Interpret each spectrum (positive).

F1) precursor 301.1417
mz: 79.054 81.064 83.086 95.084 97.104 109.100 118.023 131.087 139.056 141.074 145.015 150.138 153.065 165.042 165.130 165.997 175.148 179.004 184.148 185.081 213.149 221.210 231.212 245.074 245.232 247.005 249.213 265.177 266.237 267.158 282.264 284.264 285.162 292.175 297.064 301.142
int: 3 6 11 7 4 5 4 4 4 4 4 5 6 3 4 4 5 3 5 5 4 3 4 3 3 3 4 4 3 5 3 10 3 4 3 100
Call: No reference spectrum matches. No confident formula. By mass alone: 153.065 C7H9N2O2+, 109.100 C8H13+, 79.054 C6H7+. Eluted at 6.0 min.

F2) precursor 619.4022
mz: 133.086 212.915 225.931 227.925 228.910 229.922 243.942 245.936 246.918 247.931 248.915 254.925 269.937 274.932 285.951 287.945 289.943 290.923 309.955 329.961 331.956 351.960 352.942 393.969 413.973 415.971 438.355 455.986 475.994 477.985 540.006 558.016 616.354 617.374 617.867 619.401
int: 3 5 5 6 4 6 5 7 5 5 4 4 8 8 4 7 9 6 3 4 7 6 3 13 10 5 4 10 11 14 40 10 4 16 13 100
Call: Tentative composition C30H60NaO11+. A better scan would help confirm this. Much of the strong signal is not assigned to this ion. Eluted at 6.1 min.

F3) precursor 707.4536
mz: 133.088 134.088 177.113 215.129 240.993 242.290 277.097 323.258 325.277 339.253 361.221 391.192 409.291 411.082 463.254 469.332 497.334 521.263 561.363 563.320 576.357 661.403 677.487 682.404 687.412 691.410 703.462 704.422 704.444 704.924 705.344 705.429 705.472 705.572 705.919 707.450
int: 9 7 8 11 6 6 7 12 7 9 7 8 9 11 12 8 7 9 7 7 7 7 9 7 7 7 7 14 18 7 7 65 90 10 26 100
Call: Tentative composition C34H68NaO13+. A better scan would help confirm this. Much of the strong signal is not assigned to this ion. Eluted at 6.1 min.

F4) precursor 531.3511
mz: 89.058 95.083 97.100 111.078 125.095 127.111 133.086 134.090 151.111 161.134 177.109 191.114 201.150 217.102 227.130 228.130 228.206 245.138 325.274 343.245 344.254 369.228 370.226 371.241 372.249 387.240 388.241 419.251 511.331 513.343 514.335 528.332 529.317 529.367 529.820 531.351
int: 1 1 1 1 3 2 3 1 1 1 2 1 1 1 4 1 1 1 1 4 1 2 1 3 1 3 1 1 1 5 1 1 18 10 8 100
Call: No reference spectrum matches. No confident formula. By mass alone: 133.086 C6H13O3+, 127.111 C8H15O+. Eluted at 6.1 min.

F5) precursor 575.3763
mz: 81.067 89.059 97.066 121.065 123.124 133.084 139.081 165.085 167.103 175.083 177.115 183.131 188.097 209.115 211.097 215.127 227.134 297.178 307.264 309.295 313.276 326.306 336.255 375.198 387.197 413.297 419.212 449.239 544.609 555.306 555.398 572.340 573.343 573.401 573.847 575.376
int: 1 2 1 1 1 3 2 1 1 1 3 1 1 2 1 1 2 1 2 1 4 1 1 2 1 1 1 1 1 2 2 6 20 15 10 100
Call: Tentative composition C28H56NaO10+. A better scan would help confirm this. Eluted at 6.1 min.

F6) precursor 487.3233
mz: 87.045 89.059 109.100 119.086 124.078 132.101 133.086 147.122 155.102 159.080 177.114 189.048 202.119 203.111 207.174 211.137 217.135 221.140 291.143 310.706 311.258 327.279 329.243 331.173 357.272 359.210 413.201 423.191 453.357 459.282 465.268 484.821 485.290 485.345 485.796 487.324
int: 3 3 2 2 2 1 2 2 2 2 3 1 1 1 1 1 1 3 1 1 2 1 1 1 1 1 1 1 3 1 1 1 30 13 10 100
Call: Tentative composition C24H48NaO8+. This ion alone may not settle the call. Eluted at 6.1 min.

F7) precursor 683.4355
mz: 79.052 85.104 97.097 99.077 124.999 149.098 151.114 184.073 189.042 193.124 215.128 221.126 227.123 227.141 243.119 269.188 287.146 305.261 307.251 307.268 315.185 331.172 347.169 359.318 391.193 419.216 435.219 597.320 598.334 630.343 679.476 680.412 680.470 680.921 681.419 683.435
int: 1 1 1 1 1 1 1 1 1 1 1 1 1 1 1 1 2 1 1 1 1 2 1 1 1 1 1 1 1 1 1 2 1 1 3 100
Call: Tentative composition C37H63O11+. A better scan would help confirm this. Eluted at 6.2 min.

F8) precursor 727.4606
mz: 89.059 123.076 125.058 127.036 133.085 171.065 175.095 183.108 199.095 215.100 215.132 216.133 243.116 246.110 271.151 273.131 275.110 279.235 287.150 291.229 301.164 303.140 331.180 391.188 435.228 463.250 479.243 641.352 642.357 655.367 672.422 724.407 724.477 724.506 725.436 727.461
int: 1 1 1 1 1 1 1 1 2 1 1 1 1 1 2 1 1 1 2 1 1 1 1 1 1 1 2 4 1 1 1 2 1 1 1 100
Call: Tentative composition C39H67O12+. Eluted at 6.2 min.

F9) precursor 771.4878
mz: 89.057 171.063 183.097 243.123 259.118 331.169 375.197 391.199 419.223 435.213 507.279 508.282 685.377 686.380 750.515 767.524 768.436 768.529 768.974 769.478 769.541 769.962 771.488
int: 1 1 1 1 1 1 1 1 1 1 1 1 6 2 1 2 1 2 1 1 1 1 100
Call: Tentative composition C41H71O13+. A better scan would help confirm this. Eluted at 6.2 min.

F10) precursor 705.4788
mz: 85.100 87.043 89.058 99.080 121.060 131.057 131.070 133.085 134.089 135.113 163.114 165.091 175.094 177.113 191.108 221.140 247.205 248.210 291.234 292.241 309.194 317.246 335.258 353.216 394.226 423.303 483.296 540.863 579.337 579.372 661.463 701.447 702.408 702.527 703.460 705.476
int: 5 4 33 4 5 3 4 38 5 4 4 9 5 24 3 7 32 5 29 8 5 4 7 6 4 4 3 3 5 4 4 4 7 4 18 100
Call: Tentative composition C37H69O12+. A better scan would help confirm this. Eluted at 6.2 min.

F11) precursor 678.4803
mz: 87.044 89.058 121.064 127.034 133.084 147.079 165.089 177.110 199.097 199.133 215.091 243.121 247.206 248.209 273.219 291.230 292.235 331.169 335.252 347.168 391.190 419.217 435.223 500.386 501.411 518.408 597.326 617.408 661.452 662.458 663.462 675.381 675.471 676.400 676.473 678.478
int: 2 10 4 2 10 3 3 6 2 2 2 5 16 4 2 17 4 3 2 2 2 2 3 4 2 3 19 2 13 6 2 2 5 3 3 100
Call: Tentative composition C35H68NO11+. A better scan would help confirm this. Eluted at 6.2 min.

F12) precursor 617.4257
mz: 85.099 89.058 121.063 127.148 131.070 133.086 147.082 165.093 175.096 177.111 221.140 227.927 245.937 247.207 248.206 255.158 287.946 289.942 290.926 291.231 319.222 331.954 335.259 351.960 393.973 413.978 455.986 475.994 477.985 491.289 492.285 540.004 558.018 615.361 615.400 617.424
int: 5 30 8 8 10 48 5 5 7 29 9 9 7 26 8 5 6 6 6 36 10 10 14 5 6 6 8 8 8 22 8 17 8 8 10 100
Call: [M+H]+ of C33H60O10: Nonoxynol-9, CCCCCCCCCc1ccc(OCCOCCOCCOCCOCCOCCOCCOCCOCCO)cc1, or an isomer much like it. Eluted at 6.2 min.

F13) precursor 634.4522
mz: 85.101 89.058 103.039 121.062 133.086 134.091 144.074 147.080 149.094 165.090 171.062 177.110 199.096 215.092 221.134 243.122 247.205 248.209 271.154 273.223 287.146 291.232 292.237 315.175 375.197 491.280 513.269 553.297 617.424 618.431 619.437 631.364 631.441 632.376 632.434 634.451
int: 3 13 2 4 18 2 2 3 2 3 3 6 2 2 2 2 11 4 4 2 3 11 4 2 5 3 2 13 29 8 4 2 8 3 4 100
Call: Tentatively Nonoxynol-9, CCCCCCCCCc1ccc(OCCOCCOCCOCCOCCOCCOCCOCCOCCO)cc1 (C33H60O10, [M+NH4]+). Eluted at 6.2 min.

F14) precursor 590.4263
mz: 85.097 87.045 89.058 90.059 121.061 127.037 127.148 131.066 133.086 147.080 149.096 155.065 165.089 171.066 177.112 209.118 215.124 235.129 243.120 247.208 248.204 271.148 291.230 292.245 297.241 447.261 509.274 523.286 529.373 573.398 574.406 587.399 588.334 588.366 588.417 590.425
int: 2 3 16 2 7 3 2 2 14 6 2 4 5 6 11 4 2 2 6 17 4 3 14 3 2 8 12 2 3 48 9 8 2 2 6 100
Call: Tentative composition C31H60NO9+. A better scan would help confirm this. Eluted at 6.2 min.

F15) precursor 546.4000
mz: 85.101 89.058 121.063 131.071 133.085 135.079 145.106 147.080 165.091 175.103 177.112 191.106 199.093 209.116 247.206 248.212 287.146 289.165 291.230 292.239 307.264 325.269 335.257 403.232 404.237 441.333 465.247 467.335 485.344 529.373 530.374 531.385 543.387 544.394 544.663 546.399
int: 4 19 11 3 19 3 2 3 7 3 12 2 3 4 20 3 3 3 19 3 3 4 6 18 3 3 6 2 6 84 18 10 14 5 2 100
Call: [M+NH4]+ of C29H52O8; a weak lead is CCCCCCCCCc1ccc(OCCOCCOCCOCCOCCOCCOCCO)cc1 or something close to it. Confidence 0.52. Eluted at 6.3 min.
Structure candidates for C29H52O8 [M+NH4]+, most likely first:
- CCCCCCC(C)(C)c1ccc(OCCOCCOCCOCCOCCOCCOCCO)cc1, p=21%
- CCCCCCCCCc1ccc(OCCOCCOCCOCCOCCOCCOCCO)cc1, p=12%
- none of these, p=67%
Fragment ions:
- 85.101: C6H13+
- 147.080: C10H11O+
- 165.091: C10H13O2+
- 209.116: C12H17O3+
- 291.230: C19H31O2+
- 485.344: C27H49O7+
- 529.373: C29H53O8+
- 546.399: C29H56NO8+ precursor

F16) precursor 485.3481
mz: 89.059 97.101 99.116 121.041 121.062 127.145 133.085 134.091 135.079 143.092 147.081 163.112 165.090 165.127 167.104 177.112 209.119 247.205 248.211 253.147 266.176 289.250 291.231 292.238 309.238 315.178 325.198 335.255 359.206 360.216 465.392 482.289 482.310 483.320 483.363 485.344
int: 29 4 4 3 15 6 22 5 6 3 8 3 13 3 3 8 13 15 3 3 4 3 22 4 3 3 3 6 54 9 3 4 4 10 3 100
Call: C27H49O7+; most likely C27H48O7 as [M+H]+. No structure assigned. Eluted at 6.3 min.
